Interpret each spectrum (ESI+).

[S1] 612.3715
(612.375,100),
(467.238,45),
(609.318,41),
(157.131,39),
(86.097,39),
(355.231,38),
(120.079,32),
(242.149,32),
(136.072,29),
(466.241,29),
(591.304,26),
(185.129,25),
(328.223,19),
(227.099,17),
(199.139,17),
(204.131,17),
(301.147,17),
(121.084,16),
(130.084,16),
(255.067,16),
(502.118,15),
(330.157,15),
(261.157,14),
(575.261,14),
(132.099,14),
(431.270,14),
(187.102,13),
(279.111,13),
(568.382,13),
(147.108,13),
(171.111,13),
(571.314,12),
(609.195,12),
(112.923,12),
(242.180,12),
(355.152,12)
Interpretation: Neutral losses: CO2 to 568.382. By mass alone: 121.084 C5H13O3+, 120.079 C8H10N+, 86.097 C5H12N+. No formula scored well. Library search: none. Retention 3.7 min.

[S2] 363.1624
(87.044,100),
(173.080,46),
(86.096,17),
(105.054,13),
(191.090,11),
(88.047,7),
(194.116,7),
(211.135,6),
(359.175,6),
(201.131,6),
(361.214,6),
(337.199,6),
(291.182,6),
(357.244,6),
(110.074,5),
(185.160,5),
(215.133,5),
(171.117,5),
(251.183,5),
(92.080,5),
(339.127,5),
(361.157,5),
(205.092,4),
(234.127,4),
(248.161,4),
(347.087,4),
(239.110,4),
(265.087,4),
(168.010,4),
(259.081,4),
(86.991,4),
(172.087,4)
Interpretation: By mass alone: 105.054 C4H9O3+, 87.044 C4H7O2+, 86.096 C5H12N+. No formula scored well. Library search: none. Retention 3.5 min.

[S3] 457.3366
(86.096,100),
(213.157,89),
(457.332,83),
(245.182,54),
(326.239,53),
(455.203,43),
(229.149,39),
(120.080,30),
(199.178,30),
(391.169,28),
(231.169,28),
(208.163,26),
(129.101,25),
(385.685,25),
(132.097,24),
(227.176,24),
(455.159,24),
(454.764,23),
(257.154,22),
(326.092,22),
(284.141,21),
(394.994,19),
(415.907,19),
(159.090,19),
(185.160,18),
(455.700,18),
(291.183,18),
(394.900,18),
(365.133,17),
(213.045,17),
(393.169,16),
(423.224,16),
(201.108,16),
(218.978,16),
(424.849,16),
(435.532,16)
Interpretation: Ion formula probably C23H45N4O5+. Retention 3.6 min.

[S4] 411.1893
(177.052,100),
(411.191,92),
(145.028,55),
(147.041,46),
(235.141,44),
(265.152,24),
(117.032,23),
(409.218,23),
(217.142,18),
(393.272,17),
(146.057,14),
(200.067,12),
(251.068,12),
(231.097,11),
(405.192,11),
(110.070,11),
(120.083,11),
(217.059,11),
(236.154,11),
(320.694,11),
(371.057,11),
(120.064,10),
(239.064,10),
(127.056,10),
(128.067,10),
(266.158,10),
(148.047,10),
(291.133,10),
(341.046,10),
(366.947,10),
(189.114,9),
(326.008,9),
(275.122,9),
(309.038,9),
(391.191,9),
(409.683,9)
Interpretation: Ion C23H27N2O5+, likely [M+H]+ of C23H26N2O5; structure open. Retention 3.9 min.
Annotated peaks: 411.191 C23H27N2O5+ (precursor); 291.133 C15H19N2O4+; 265.152 C14H21N2O3+; 251.068 C16H11O3+; 239.064 C10H11N2O5+; 236.154 C18H20+•; 235.141 C13H19N2O2+; 217.142 C11H21O4+; 217.059 C11H9N2O3+; 200.067 C9H12O5+•; 177.052 C10H9O3+; 145.028 C9H5O2+; 120.064 C4H10NO3+; 117.032 C8H5O+
Structure candidates for C23H26N2O5 [M+H]+, most likely first: COc1cc(C=CC(=O)NCCCCNC(=O)C=Cc2ccc(O)cc2)ccc1O 43%; Coumaroyl feruloylputrescine, COc1cc(C=CC(=O)N(CCCCN)C(=O)C=Cc2ccc(O)cc2)ccc1O 4%; something else 53%

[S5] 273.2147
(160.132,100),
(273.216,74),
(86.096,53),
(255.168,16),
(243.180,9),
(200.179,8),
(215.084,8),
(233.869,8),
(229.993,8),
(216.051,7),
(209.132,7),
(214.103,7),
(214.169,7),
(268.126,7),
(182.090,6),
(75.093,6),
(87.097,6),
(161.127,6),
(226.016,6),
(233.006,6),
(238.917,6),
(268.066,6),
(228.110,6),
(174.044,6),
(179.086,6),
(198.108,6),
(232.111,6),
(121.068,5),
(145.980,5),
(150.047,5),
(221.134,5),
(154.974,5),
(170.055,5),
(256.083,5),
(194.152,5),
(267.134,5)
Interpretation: Ion C14H29N2O3+, likely [M+H]+ of C14H28N2O3; structure open. This scan alone may not settle the call. Retention 3.5 min.
Annotated peaks: 273.216 C14H29N2O3+ (precursor); 194.152 C12H20NO+ (C2H9NO2 lost); 161.127 C7H17N2O2+; 160.132 C8H18NO2+; 86.096 C5H12N+

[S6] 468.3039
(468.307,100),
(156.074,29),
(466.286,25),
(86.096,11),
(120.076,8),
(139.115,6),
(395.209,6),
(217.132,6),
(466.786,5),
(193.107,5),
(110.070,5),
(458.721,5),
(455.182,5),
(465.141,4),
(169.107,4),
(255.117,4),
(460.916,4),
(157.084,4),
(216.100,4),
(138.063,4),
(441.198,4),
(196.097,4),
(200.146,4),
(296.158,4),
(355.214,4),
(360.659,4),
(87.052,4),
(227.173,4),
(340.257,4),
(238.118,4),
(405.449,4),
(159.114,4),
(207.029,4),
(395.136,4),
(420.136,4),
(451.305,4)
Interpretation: Ion formula probably C24H42N3O6+. This scan alone may not settle the call. Retention 3.8 min.

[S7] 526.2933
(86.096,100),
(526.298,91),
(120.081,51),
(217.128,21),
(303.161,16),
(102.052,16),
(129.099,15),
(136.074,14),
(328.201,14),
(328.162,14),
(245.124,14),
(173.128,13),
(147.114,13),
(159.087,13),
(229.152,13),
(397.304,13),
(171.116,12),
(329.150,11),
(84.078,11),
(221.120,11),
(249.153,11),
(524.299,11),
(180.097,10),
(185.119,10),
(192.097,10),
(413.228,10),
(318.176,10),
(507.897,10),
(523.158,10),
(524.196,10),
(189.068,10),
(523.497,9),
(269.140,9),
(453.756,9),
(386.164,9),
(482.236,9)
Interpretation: By mass alone: 171.116 C13H15+, 120.081 C8H10N+, 86.096 C5H12N+. No formula scored well. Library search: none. Retention 3.7 min.

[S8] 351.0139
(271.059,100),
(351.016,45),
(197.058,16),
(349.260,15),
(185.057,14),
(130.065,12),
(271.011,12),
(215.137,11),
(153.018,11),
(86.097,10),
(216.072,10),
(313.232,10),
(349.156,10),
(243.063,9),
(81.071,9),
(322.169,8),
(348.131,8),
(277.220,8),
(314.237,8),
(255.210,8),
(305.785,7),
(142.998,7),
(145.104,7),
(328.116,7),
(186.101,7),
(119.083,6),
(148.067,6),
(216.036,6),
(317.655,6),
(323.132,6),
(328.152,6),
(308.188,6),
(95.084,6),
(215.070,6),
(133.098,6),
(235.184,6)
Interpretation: By mass alone: 130.065 C9H8N+, 86.097 C5H12N+. No formula scored well. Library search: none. Retention 3.6 min.

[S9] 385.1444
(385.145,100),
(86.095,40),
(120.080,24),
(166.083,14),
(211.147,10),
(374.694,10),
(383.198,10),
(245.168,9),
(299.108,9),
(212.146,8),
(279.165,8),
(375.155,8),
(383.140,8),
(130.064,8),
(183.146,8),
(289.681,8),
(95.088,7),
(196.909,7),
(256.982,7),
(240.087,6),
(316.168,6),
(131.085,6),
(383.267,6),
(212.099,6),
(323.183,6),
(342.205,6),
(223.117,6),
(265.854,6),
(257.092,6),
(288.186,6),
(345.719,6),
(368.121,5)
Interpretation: By mass alone: 131.085 C10H11+, 130.064 C9H8N+, 120.080 C8H10N+, 86.095 C5H12N+. No formula scored well. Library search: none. Retention 3.5 min.

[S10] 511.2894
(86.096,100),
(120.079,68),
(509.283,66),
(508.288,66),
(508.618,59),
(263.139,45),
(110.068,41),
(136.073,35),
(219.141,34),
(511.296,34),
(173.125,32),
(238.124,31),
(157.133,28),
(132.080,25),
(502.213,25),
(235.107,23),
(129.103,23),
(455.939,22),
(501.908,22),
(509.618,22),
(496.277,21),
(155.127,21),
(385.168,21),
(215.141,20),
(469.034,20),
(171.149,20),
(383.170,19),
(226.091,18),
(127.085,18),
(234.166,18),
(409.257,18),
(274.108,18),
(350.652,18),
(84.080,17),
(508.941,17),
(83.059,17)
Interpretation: By mass alone: 171.149 C9H19N2O+, 157.133 C8H17N2O+, 132.080 C9H10N+, 86.096 C5H12N+, 84.080 C5H10N+. No formula scored well. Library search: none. Retention 3.5 min.

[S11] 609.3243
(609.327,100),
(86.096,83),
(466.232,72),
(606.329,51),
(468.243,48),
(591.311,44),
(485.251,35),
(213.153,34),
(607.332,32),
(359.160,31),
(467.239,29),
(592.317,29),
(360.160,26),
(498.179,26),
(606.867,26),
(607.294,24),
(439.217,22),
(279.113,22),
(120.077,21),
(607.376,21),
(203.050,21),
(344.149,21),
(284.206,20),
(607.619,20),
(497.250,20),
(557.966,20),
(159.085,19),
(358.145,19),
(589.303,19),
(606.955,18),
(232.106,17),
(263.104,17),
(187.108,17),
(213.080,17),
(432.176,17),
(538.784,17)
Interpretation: Ion C33H45N4O7+, likely [M+H]+ of C33H44N4O7; structure open. Class: Tetrapyrroles and derivatives. This scan alone may not settle the call. Retention 3.8 min.
Annotated peaks: 609.327 C33H45N4O7+ (precursor); 592.317 C33H44N4O6+•; 591.311 C33H43N4O6+ (H2O lost); 485.251 C28H37O7+; 468.243 C26H34N3O5+; 467.239 C28H35O6+; 432.176 C26H26NO5+; 360.160 C14H24N4O7+•; 359.160 C24H23O3+; 358.145 C14H22N4O7+•; 344.149 C22H20N2O2+•; 279.113 C22H15+; 263.104 C18H15O2+; 232.106 C12H14N3O2+; 213.080 C4H13N4O6+; 187.108 C11H13N3+•; 86.096 C5H12N+

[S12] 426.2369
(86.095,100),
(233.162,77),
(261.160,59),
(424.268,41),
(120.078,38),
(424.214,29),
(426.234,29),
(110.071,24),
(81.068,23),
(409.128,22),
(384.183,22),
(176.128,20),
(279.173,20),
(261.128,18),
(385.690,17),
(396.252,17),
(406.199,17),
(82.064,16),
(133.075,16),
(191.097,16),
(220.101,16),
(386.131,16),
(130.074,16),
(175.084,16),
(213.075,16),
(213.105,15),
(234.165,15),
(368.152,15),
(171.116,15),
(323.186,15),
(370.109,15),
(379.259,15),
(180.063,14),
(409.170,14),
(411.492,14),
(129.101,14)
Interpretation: Ion formula probably C24H32N3O4+. Retention 3.7 min.

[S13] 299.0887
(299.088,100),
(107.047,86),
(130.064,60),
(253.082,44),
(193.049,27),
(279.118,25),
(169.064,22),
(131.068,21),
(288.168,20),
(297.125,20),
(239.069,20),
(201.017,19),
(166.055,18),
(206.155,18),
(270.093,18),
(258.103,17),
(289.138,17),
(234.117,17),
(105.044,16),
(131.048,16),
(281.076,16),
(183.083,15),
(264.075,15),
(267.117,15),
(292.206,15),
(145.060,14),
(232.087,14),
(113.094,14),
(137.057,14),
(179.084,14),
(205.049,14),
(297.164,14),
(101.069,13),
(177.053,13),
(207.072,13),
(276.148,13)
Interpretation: Ion formula probably C17H15O5+. Retention 3.5 min.

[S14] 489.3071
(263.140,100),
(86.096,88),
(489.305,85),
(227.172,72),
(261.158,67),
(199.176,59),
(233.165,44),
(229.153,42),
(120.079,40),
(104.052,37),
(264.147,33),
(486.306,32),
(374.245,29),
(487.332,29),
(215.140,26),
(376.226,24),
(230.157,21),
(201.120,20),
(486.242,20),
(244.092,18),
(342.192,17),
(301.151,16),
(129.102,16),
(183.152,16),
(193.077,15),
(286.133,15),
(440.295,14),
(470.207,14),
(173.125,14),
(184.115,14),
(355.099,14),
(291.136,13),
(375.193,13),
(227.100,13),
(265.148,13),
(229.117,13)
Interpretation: Ion formula probably C26H41N4O5+. This scan alone may not settle the call. Retention 3.6 min.
Annotated peaks: 489.305 C26H41N4O5+ (precursor); 376.226 C25H30NO2+; 375.193 C23H25N3O2+•; 342.192 C23H24N3+; 301.151 C17H21N2O3+; 264.147 C17H18N3+; 263.140 C19H19O+; 261.158 C15H21N2O2+; 244.092 C9H14N3O5+; 229.153 C11H21N2O3+; 229.117 C10H17N2O4+; 227.172 C12H23N2O2+; 227.100 C10H15N2O4+; 129.102 C6H13N2O+; 120.079 C8H10N+; 86.096 C5H12N+

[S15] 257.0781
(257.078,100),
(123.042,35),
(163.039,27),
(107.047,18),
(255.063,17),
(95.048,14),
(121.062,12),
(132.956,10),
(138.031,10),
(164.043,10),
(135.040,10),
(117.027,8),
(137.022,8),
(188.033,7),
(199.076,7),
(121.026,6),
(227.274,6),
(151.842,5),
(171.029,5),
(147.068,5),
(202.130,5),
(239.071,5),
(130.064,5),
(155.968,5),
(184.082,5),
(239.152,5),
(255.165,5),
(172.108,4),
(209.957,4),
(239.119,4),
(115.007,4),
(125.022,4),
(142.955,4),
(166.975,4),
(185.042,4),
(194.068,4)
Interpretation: Composition C15H13O4+; not identified further. This scan alone may not settle the call. Retention 3.7 min.

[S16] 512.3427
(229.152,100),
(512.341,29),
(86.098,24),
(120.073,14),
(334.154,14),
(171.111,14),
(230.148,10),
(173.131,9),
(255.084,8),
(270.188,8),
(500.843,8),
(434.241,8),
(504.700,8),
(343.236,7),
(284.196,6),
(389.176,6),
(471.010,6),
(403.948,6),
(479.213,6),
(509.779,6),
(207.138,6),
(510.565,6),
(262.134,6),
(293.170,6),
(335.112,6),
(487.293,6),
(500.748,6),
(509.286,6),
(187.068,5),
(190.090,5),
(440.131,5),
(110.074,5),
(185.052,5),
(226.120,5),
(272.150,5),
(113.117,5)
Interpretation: Ion formula probably C25H46N5O6+. This spectrum alone may not be enough to confirm it. Retention 3.8 min.
Annotated peaks: 512.341 C25H46N5O6+ (precursor); 230.148 C10H20N3O3+; 229.152 C11H21N2O3+; 226.120 C15H16NO+; 190.090 C5H12N5O3+; 173.131 C13H17+; 171.111 C8H15N2O2+

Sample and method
Organism: Mus musculus
MS platform: maXis
Material: feces
Strain: C57Bl/6
Treatment: normal chow diet
Time: 11 months
Genotype: wild type
Extract: ethanol-water (9:1)
Health: NASH,lean, adenomas
Method: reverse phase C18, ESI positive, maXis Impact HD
Antibiotics: none
Dataset: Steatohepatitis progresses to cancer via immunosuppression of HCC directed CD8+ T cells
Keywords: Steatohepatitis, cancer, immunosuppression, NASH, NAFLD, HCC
